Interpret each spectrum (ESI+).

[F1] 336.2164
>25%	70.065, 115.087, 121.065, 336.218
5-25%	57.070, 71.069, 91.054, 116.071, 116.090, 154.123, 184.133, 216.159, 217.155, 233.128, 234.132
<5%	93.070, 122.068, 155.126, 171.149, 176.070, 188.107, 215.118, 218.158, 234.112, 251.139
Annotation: Ion formula probably C19H30NO4+. Observed at 2.6 min.
Peak assignments: m/z 336.218 precursor; m/z 216.159 C11H22NO3+; m/z 184.133 C10H18NO2+; m/z 154.123 C9H16NO+; m/z 121.065 C8H9O+; m/z 116.071 C5H10NO2+; m/z 91.054 C7H7+; m/z 70.065 C4H8N+; m/z 57.070 C4H9+

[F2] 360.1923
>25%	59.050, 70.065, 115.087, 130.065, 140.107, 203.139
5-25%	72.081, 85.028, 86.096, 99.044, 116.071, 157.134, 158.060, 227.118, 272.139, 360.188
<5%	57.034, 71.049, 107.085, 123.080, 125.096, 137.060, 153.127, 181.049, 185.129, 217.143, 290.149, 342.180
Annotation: Ion formula probably C19H26N3O4+. Observed at 2.4 min.
Peak assignments: m/z 360.188 precursor; m/z 290.149 C15H20N3O3+; m/z 272.139 C15H18N3O2+; m/z 227.118 C14H15N2O+; m/z 203.139 C9H19N2O3+; m/z 181.049 C9H9O4+; m/z 158.060 C10H8NO+; m/z 157.134 C8H17N2O+; m/z 140.107 C8H14NO+; m/z 130.065 C9H8N+; m/z 125.096 C8H13O+; m/z 116.071 C5H10NO2+; m/z 115.087 C5H11N2O+; m/z 99.044 C5H7O2+; m/z 86.096 C5H12N+; m/z 85.028 C4H5O2+; m/z 72.081 C4H10N+; m/z 70.065 C4H8N+; m/z 59.050 C3H7O+

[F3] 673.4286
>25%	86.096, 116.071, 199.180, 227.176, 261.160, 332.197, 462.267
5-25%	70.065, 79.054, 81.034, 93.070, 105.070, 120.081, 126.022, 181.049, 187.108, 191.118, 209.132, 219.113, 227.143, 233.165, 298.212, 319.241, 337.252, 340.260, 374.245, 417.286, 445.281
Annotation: By mass alone: 120.081 C8H10N+, 116.071 C5H10NO2+, 105.070 C8H9+, 93.070 C7H9+, 86.096 C5H12N+, 81.034 C5H5O+, 79.054 C6H7+, 70.065 C4H8N+. Often a marker: 120.081 (phenylalanine immonium), 86.096 (leucine or isoleucine immonium); isomers are possible. No confident formula. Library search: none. Observed at 2.7 min.

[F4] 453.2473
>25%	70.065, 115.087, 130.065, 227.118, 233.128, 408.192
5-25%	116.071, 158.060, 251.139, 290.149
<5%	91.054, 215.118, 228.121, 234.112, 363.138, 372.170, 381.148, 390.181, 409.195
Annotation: Precursor loses C2H7N to 408.192. By mass alone: 130.065 C9H8N+, 116.071 C5H10NO2+, 115.087 C5H11N2O+, 70.065 C4H8N+. Often a marker: 130.065 (indole methylene), 70.065 (proline immonium); isomers are possible. No confident formula. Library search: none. Observed at 2.8 min.

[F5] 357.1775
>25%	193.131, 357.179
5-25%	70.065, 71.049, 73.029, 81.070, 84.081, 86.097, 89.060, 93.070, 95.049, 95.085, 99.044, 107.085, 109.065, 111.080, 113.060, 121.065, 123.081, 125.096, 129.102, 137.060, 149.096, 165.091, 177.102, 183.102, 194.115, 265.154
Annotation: By mass alone: 129.102 C6H13N2O+, 107.085 C8H11+, 95.085 C7H11+, 95.049 C6H7O+, 93.070 C7H9+, 89.060 C4H9O2+, 86.097 C5H12N+, 84.081 C5H10N+, 81.070 C6H9+, 73.029 C3H5O2+, 71.049 C4H7O+, 70.065 C4H8N+. Often a marker: 89.060 (polyethylene glycol unit), 86.097 (leucine or isoleucine immonium), 84.081 (lysine or pipecolate immonium); isomers are possible. No confident formula. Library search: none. Observed at 2.6 min.

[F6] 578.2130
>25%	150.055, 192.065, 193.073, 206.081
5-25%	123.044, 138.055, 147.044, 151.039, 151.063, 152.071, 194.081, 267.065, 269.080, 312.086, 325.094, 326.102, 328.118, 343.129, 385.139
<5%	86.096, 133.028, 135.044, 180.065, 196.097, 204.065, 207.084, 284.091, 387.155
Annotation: Tentatively CC(=O)NCCc1ccc2c(c1)OC(c1ccc3c(c1)OC(NC(C)=O)C(c1ccc(O)c(O)c1)O3)C(NC(C)=O)O2 or a related isomer (C30H31N3O9, [M+H]+). Observed at 2.5 min.
Peak assignments: m/z 385.139 C20H21N2O6+; m/z 343.129 C18H19N2O5+; m/z 328.118 C18H18NO5+; m/z 326.102 C18H16NO5+; m/z 325.094 C15H17O8+; m/z 312.086 C17H14NO5+; m/z 269.080 C16H13O4+; m/z 267.065 C16H11O4+; m/z 206.081 C11H12NO3+; m/z 194.081 C10H12NO3+; m/z 193.073 C10H11NO3+•; m/z 192.065 C10H10NO3+; m/z 152.071 C8H10NO2+; m/z 151.063 C8H9NO2+•; m/z 151.039 C8H7O3+; m/z 150.055 C8H8NO2+; m/z 147.044 C9H7O2+; m/z 138.055 C7H8NO2+; m/z 133.028 C8H5O2+; m/z 123.044 C7H7O2+
Structure candidates for C30H31N3O9 [M+H]+, most likely first: CC(=O)NCCc1ccc2c(c1)OC(NC(C)=O)C(c1ccc3c(c1)OC(NC(C)=O)C(c1ccc(O)c(O)c1)O3)O2 0.11; CC(=O)NCCc1ccc2c(c1)OC(c1ccc3c(c1)OC(NC(C)=O)C(c1ccc(O)c(O)c1)O3)C(NC(C)=O)O2 0.11; CC(=O)NCCc1ccc2c(c1)OC(c1ccc3c(c1)OC(c1ccc(O)c(O)c1)C(NC(C)=O)O3)C(NC(C)=O)O2 0.11; CC(=O)NCCc1ccc2c(c1)OC(NC(C)=O)C(c1ccc3c(c1)OC(c1ccc(O)c(O)c1)C(NC(C)=O)O3)O2 0.10; something else 0.57

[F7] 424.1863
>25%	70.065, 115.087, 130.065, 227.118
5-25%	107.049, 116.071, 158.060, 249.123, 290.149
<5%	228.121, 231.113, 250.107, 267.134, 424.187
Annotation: Formula candidates: C23H26N3O5+, score 0.54. The first would be C23H25N3O5 as [M+H]+. If C23H26N3O5+: fragments: 290.149 C15H20N3O3+, 249.123 C13H17N2O3+, 227.118 C14H15N2O+, 158.060 C10H8NO+, 130.065 C9H8N+, 116.071 C5H10NO2+, 115.087 C5H11N2O+, 107.049 C7H7O+, 70.065 C4H8N+. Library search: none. Observed at 2.4 min.

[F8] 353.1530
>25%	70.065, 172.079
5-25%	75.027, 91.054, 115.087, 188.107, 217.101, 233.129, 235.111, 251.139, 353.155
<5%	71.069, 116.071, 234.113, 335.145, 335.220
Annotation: Formula candidates: C17H25N2O4S+, score 0.64. The first would be C17H24N2O4S as [M+H]+. If C17H25N2O4S+: peaks explained: 251.139 C13H19N2O3+, 235.111 C9H19N2O3S+, 233.129 C13H17N2O2+, 217.101 C9H17N2O2S+, 188.107 C12H14NO+, 172.079 C8H14NOS+, 115.087 C5H11N2O+, 91.054 C7H7+, 75.027 C3H7S+, 70.065 C4H8N+. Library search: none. Observed at 2.4 min.

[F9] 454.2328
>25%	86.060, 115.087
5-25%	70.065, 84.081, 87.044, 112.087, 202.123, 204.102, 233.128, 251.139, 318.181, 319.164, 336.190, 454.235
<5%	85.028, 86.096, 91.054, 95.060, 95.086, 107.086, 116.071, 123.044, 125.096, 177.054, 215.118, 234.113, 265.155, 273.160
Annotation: Ion C25H32N3O5+, likely [M+H]+ of C25H31N3O5; structure open. Observed at 2.7 min.
Peak assignments: m/z 454.235 precursor; m/z 336.190 C17H26N3O4+; m/z 319.164 C17H23N2O4+; m/z 318.181 C17H24N3O3+; m/z 273.160 C16H21N2O2+; m/z 265.155 C14H21N2O3+; m/z 251.139 C13H19N2O3+; m/z 233.128 C13H17N2O2+; m/z 204.102 C12H14NO2+; m/z 202.123 C13H16NO+; m/z 177.054 C10H9O3+; m/z 116.071 C5H10NO2+; m/z 115.087 C5H11N2O+; m/z 112.087 C5H10N3+; m/z 91.054 C7H7+; m/z 87.044 C4H7O2+; m/z 86.060 C4H8NO+; m/z 84.081 C5H10N+; m/z 70.065 C4H8N+

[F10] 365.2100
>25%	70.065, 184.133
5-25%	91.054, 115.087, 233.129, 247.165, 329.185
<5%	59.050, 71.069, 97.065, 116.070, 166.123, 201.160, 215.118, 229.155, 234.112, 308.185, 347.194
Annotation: By mass alone: 115.087 C5H11N2O+, 91.054 C7H7+, 70.065 C4H8N+. Often a marker: 70.065 (proline immonium); isomers are possible. No confident formula. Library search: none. Observed at 2.6 min.

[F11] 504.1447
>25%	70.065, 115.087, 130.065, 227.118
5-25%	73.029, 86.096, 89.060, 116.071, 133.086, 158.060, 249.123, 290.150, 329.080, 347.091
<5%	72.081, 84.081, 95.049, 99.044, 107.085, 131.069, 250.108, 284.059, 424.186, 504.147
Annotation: By mass alone: 133.086 C6H13O3+, 130.065 C9H8N+, 116.071 C5H10NO2+, 115.087 C5H11N2O+, 89.060 C4H9O2+, 86.096 C5H12N+, 73.029 C3H5O2+, 70.065 C4H8N+. Often a marker: 130.065 (indole methylene), 89.060 (polyethylene glycol unit), 70.065 (proline immonium); isomers are possible. No confident formula. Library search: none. Observed at 2.5 min.

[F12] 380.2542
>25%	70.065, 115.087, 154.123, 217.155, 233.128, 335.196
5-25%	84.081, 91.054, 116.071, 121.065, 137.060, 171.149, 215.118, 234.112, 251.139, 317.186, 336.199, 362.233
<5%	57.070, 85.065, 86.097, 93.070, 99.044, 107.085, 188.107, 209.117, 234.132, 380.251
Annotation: Ion formula probably C20H34N3O4+. Observed at 2.6 min.
Peak assignments: m/z 380.251 precursor; m/z 335.196 C18H27N2O4+; m/z 317.186 C18H25N2O3+; m/z 251.139 C13H19N2O3+; m/z 234.112 C13H16NO3+; m/z 233.128 C13H17N2O2+; m/z 217.155 C10H21N2O3+; m/z 171.149 C9H19N2O+; m/z 154.123 C9H16NO+; m/z 137.060 C8H9O2+; m/z 121.065 C8H9O+; m/z 116.071 C5H10NO2+; m/z 115.087 C5H11N2O+; m/z 107.085 C8H11+; m/z 99.044 C5H7O2+; m/z 91.054 C7H7+; m/z 84.081 C5H10N+; m/z 70.065 C4H8N+

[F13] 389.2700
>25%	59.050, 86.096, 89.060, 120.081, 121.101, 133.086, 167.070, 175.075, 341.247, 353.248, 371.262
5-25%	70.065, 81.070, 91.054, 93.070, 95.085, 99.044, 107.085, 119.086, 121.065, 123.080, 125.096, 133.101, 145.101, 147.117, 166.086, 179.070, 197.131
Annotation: Precursor loses 2 H2O to 353.248. By mass alone: 147.117 C11H15+, 145.101 C11H13+, 133.101 C10H13+, 121.101 C9H13+, 120.081 C8H10N+, 119.086 C9H11+, 107.085 C8H11+, 95.085 C7H11+, 93.070 C7H9+, 91.054 C7H7+, 89.060 C4H9O2+, 86.096 C5H12N+, 81.070 C6H9+, 70.065 C4H8N+, 59.050 C3H7O+. Often a marker: 120.081 (phenylalanine immonium), 89.060 (polyethylene glycol unit), 86.096 (leucine or isoleucine immonium); isomers are possible. No confident formula. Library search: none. Observed at 2.5 min.

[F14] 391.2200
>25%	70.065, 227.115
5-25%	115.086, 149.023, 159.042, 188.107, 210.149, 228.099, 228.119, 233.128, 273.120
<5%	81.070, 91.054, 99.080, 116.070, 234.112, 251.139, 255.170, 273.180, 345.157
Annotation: By mass alone: 115.086 C5H11N2O+, 70.065 C4H8N+. Often a marker: 70.065 (proline immonium); isomers are possible. No confident formula. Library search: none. Observed at 2.8 min.

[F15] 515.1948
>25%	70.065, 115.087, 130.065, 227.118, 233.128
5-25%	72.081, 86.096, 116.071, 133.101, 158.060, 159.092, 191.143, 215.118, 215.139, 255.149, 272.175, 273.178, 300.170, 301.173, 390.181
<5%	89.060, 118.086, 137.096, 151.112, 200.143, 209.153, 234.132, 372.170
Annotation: By mass alone: 159.092 C10H11N2+, 133.101 C10H13+, 130.065 C9H8N+, 116.071 C5H10NO2+, 115.087 C5H11N2O+, 86.096 C5H12N+, 72.081 C4H10N+, 70.065 C4H8N+. Often a marker: 130.065 (indole methylene), 70.065 (proline immonium); isomers are possible. No confident formula. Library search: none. Observed at 2.5 min.

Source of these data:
Source given for the study: environmental samples
Instrument: Q Exactive
Preparation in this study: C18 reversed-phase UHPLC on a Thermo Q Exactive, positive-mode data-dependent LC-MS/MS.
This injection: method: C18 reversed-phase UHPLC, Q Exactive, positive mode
Dataset: EMP 500 Metabolomics
Accession: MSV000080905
